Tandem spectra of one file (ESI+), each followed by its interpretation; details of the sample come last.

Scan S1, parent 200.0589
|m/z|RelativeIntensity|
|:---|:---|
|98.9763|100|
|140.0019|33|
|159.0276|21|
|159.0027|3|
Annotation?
Reads as calcium adduct ion (CaC7H14NO3+). Estimated probability 0.58. Observed at 1.7 min.

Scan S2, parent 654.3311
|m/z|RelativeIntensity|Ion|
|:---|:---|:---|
|637.3049|100|C33H51O8P2+ loss of NH3|
|581.2426|43|C29H43O8P2+ loss of C4H11N|
|654.3319|17|precursor|
|525.1800|13|C25H35O8P2+|
|393.0871|4||
|337.0239|3||
|469.1161|2||
What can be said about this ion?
Tentative composition C33H54NO8P2+. Estimated probability 0.51. Observed at 2.4 min.
Ranked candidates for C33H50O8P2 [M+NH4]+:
- CC(C)(C)c1ccc(OP2(=O)OCC3(CO2)COP(=O)(Oc2ccc(C(C)(C)C)cc2C(C)(C)C)OC3)c(C(C)(C)C)c1 0.38
- none of these 0.62

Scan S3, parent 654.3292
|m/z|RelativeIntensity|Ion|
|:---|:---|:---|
|637.3049|100|C33H51O8P2+ loss of NH3|
|581.2416|42|C29H43O8P2+ loss of C4H11N|
|654.3319|20|precursor|
|525.1805|9|C25H35O8P2+|
|393.0865|3||
|337.0239|3||
Best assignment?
Tentative composition C33H54NO8P2+. Estimated probability 0.51. Observed at 2.8 min.
Ranked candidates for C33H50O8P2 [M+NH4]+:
- CC(C)(C)c1ccc(OP2(=O)OCC3(CO2)COP(=O)(Oc2ccc(C(C)(C)C)cc2C(C)(C)C)OC3)c(C(C)(C)C)c1 0.38
- none of these 0.62

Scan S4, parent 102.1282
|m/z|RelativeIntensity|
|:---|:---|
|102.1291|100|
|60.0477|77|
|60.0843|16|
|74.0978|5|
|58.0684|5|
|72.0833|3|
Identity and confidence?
Tentative composition C6H16N+. Observed at 3.0 min.

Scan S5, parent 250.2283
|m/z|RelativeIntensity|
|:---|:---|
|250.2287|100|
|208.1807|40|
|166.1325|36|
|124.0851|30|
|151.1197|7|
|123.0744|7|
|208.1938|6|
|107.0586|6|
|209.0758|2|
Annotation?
Tentative composition C15H28N3+. This scan alone may not settle the call. Observed at 1.5 min.

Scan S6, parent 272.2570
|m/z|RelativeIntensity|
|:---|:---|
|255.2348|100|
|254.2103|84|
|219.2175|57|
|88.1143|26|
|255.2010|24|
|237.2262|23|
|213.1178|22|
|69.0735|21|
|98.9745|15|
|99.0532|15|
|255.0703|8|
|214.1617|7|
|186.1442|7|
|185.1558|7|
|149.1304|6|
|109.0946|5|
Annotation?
Tentative composition C16H34NO2+. Observed at 1.6 min.

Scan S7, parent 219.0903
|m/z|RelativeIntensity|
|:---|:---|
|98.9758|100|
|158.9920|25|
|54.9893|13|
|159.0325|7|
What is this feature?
Reads as metal adduct ion. Estimated probability 0.71. Observed at 1.5 min.

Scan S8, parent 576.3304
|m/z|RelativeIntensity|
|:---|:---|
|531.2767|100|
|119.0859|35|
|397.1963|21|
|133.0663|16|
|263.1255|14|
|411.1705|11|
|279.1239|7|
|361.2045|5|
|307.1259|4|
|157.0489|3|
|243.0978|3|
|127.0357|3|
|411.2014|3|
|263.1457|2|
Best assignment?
Mass differences fit C2H7N to 531.2767. Small ions: 119.0859 C9H11+. Formula: undetermined. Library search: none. Observed at 2.4 min.

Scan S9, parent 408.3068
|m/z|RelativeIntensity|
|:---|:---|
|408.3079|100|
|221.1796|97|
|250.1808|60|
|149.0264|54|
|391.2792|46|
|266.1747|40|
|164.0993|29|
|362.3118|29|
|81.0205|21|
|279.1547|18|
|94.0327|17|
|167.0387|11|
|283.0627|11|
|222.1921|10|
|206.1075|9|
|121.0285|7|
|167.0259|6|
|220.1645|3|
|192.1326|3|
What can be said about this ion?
Tentative composition C24H42NO4+. This scan alone may not settle the call. Observed at 3.2 min.

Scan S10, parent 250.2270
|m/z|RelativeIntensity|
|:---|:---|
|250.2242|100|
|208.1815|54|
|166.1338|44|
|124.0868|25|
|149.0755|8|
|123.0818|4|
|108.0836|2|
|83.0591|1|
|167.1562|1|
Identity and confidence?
Mass differences fit C3H6 to 208.1815. Formula candidates: C15H28N3+ (69% of fragment height). The first would be C15H27N3 as [M+H]+. Assuming C15H28N3+: peaks explained: 208.1815 C12H22N3+, 166.1338 C9H16N3+, 124.0868 C6H10N3+. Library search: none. Observed at 3.5 min.

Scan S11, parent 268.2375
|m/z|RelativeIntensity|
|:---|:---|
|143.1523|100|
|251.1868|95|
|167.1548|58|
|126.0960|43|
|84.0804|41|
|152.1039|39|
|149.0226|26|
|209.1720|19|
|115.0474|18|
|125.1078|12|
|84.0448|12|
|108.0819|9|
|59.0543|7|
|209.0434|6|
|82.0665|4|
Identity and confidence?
Small ions: 167.1548 C10H19N2+, 125.1078 C7H13N2+, 108.0819 C7H10N+, 84.0804 C5H10N+, 84.0448 C4H6NO+. Often a marker: 84.0804 (lysine or pipecolate immonium); isomers are possible. Formula: undetermined. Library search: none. Observed at 1.5 min.

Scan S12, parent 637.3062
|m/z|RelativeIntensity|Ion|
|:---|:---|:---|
|637.3018|100|precursor|
|581.2402|57|C29H43O8P2+ loss of C4H8|
|525.1774|19|C25H35O8P2+|
|337.0225|7||
|393.0834|5|C15H23O8P2+|
|469.1156|3|C21H27O8P2+|
Which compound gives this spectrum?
Tentative composition C33H51O8P2+. Another ion of the same compound would help confirm this. Estimated probability 0.62. Observed at 2.5 min.

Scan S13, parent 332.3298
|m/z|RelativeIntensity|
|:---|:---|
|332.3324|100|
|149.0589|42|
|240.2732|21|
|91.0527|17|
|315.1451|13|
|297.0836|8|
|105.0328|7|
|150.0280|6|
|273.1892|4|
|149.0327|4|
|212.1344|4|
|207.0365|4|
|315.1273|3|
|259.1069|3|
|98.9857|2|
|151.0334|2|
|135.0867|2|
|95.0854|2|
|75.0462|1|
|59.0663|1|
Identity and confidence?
Ion formula C23H42N+; adduct and structure open. This scan alone may not settle the call. Observed at 1.2 min.

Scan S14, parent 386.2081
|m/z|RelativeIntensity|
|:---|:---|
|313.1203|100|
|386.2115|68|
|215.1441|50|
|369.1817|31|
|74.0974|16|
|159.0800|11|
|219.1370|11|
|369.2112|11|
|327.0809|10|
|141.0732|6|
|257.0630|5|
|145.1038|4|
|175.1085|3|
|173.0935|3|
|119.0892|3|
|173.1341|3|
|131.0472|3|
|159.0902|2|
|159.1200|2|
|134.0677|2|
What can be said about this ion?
Mass differences fit NH3 to 369.1817. Formula candidates: C18H32N3O4S+ (83% of fragment height); C21H28N3O4+ (70% of fragment height). Assuming C18H32N3O4S+: assigned ions: 369.1817 C18H29N2O4S+, 313.1203 C14H21N2O4S+, 219.1370 C14H19O2+, 215.1441 C15H19O+, 159.0800 C11H11O+, 141.0732 C8H13S+, 74.0974 C4H12N+. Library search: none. Observed at 1.0 min.

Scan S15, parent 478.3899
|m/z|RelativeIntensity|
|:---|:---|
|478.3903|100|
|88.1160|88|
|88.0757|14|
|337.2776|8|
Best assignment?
Ion formula C29H52NO4+; adduct and structure open. This scan alone may not settle the call. Observed at 3.2 min.

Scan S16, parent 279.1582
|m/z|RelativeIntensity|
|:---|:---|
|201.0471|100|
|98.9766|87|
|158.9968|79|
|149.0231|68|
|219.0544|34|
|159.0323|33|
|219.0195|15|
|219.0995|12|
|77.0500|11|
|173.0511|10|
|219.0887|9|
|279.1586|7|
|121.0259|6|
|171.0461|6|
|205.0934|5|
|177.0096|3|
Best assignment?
Reads as calcium adduct ion (CaC10H27N2O4+). Estimated probability 0.73. Observed at 3.5 min.

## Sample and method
Sample origin: Homo sapiens
Sample: material: white adipose tissue; treatment: vehicle control (untreated); method: positive ion mode
Data set: Metabolomics Workbench ST000675 - GNPS - Effects of rosiglitazone treatment on lipid composition
